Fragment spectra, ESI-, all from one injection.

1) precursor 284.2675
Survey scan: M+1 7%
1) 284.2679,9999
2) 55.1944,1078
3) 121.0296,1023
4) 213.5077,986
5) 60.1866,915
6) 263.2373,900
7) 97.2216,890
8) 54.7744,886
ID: Tentative composition C18H35O2-. What was isolated is the M+1 isotope of that ion. Eluted at 1588 s. CE 30.

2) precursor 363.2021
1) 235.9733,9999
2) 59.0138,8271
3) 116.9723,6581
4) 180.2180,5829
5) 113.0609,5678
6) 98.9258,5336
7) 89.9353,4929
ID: Tentative composition C17H31O8-. This scan alone may not settle the call. Much of the strong signal is not assigned to this ion. The spectrum may be mixed. Eluted at 1585 s. CE 30.

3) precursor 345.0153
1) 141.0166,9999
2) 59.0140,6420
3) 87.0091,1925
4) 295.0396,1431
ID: Reads as salt cluster ion (C8H13O9Na4-). Confidence 0.79. The spectrum may be mixed. Eluted at 1587 s. CE 30.

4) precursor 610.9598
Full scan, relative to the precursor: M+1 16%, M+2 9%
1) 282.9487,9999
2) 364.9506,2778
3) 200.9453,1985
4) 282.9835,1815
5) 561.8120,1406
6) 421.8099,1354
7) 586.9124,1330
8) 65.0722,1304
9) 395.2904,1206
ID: Reads as inorganic or metal-containing ion. Confidence 0.80. Eluted at 1587 s. CE 30.

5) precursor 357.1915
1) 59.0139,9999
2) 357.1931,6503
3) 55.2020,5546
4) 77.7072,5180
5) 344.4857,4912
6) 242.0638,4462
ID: Ion formula C18H29O7-; adduct and structure open. This scan alone may not settle the call. Much of the strong signal is not assigned to this ion. The spectrum may be mixed. Eluted at 1584 s. CE 30.

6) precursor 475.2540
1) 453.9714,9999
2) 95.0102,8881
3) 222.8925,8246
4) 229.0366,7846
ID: Tentative composition C23H39O10-. This ion alone may not settle the call. Much of the strong signal is not assigned to this ion. The spectrum may be mixed. Eluted at 1585 s. CE 30.

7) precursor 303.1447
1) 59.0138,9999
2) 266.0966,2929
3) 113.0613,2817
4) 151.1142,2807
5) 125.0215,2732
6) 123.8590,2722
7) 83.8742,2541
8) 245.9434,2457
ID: Tentative composition C14H23O7-. This scan alone may not settle the call. The spectrum may be mixed. Eluted at 1586 s. CE 30.

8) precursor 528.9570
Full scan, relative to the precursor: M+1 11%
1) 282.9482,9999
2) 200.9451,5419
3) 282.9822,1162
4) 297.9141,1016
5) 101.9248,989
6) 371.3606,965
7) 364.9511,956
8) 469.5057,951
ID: Reads as inorganic or metal-containing ion. Confidence 0.80. Eluted at 1587 s. CE 30.

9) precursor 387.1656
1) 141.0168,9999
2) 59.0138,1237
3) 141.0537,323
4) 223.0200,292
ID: Tentative composition C18H27O9-. This ion alone may not settle the call. Much of the strong signal is not assigned to this ion. The spectrum may be mixed. Eluted at 1586 s. CE 30.

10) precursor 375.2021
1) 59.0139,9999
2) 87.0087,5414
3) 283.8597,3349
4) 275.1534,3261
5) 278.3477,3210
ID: Tentative composition C18H31O8-. Confidence 0.85. The spectrum may be mixed. Eluted at 1586 s. CE 30.
Annotated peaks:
m/z 87.0087 C3H3O3-
m/z 59.0139 C2H3O2-

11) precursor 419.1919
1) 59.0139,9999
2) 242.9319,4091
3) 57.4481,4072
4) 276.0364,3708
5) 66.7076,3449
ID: Tentative composition C19H31O10-. Much of the strong signal is not assigned to this ion. The spectrum may be mixed. Eluted at 1585 s. CE 30.

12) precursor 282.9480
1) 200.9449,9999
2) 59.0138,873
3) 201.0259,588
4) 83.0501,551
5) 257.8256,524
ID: No confident match or formula. The spectrum may be mixed. Eluted at 1586 s. CE 30.

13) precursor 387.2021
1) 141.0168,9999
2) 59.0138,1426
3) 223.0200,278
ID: Tentative composition C19H31O8-. This scan alone may not settle the call. Much of the strong signal is not assigned to this ion. The spectrum may be mixed. Eluted at 1584 s. CE 30.

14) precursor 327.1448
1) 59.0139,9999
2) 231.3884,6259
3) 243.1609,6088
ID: Tentative composition C16H23O7-. This scan alone may not settle the call. Confidence 0.83. The spectrum may be mixed. Eluted at 1586 s. CE 30.
Annotated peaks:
m/z 243.1609 C13H23O4-
m/z 59.0139 C2H3O2-

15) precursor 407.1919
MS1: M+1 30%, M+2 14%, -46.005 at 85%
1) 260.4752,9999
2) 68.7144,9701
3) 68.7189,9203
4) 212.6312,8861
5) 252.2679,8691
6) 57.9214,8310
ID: Tentative composition C18H31O10-. This scan alone may not settle the call. Much of the strong signal is not assigned to this ion. Eluted at 1586 s. CE 30.

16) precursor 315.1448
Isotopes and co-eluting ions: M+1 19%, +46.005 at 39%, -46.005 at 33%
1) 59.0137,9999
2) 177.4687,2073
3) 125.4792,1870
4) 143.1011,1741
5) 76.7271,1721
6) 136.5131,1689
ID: Tentative composition C15H23O7-. This scan alone may not settle the call. Confidence 0.83. Eluted at 1587 s. CE 30.
Annotated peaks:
m/z 59.0137 C2H3O2-

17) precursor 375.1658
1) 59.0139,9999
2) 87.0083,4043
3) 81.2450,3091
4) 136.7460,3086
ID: Tentative composition C17H27O9-. Confidence 0.62. The spectrum may be mixed. Eluted at 1585 s. CE 30.
Annotated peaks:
m/z 87.0083 C3H3O3-
m/z 59.0139 C2H3O2-

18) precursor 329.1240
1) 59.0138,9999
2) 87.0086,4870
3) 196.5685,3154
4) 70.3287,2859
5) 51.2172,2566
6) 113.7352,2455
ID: Tentative composition C15H21O8-. Confidence 0.59. The spectrum may be mixed. Eluted at 1586 s. CE 30.
Annotated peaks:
m/z 87.0086 C3H3O3-
m/z 59.0138 C2H3O2-

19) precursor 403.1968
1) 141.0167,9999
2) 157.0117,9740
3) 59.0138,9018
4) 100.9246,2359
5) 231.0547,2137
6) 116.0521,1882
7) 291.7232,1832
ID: Tentative composition C19H31O9-. This ion alone may not settle the call. Much of the strong signal is not assigned to this ion. The spectrum may be mixed. Eluted at 1584 s. CE 30.

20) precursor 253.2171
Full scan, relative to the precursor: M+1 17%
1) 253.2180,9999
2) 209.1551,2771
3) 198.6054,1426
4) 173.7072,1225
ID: Ion formula C16H29O2-; adduct and structure open. This scan alone may not settle the call. Confidence 0.93. Eluted at 1586 s. CE 30.
Annotated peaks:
m/z 253.2180 C16H29O2- precursor
m/z 209.1551 C13H21O2-

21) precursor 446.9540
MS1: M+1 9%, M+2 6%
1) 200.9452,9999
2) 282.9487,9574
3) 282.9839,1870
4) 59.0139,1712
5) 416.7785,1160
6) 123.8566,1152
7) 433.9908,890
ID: Reads as inorganic or metal-containing ion. Confidence 0.80. Eluted at 1587 s. CE 30.

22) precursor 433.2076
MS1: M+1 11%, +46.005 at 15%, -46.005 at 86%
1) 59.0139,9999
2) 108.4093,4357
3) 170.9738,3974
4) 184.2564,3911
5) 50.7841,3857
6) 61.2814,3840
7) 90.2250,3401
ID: Tentative composition C20H33O10-. This scan alone may not settle the call. Much of the strong signal is not assigned to this ion. Eluted at 1586 s. CE 30.

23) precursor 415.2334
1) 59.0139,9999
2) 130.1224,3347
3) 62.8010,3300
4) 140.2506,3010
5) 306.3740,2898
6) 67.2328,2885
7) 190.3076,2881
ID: Tentative composition C21H35O8-. This scan alone may not settle the call. Much of the strong signal is not assigned to this ion. The spectrum may be mixed. Eluted at 1586 s. CE 30.

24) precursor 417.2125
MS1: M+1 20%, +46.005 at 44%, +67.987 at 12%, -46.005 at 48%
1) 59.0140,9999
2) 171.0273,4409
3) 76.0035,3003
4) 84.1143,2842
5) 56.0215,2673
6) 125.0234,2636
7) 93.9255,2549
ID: Tentative composition C20H33O9-. This scan alone may not settle the call. Much of the strong signal is not assigned to this ion. Eluted at 1585 s. CE 30.

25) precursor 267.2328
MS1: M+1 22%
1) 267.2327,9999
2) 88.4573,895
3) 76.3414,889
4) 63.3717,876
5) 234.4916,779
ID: Tentative composition C17H31O2-. This scan alone may not settle the call. Eluted at 1584 s. CE 30.

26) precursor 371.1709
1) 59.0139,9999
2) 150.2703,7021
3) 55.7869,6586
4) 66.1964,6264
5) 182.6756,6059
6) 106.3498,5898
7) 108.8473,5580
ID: Ion formula C18H27O8-; adduct and structure open. This scan alone may not settle the call. Much of the strong signal is not assigned to this ion. The spectrum may be mixed. Eluted at 1587 s. CE 30.

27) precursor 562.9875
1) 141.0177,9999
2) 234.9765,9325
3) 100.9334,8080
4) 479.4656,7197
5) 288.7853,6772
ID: Reads as inorganic or metal-containing ion. This scan alone may not settle the call. Confidence 0.78. The spectrum may be mixed. Eluted at 1585 s. CE 30.

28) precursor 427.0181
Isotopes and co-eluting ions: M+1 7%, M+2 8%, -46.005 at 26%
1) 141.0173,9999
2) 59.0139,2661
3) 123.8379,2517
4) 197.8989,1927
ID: Reads as salt cluster ion (C10H16O11Na5-). This scan alone may not settle the call. Confidence 0.91. Eluted at 1586 s. CE 30.

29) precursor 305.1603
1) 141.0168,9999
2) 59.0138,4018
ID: Ion formula C14H25O7-; adduct and structure open. This ion alone may not settle the call. Much of the strong signal is not assigned to this ion. The spectrum may be mixed. Eluted at 1585 s. CE 30.

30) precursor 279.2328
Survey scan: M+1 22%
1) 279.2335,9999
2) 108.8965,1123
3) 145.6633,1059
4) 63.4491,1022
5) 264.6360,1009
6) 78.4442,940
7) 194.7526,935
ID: Ion formula C18H31O2-; adduct and structure open. This scan alone may not settle the call. Eluted at 1584 s. CE 30.

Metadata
Source: Caenorhabditis elegans
Acquired on: Thermo Orbitrap ID-X Tribrid
Time: day 1 adult
Genotype: osm-8(dr170) mutant
Medium: NGM plates with OP50, 51 mM NaCl
Material: whole worms (day 1 adults)
Method: negative mode lipidomics, C18
Sample: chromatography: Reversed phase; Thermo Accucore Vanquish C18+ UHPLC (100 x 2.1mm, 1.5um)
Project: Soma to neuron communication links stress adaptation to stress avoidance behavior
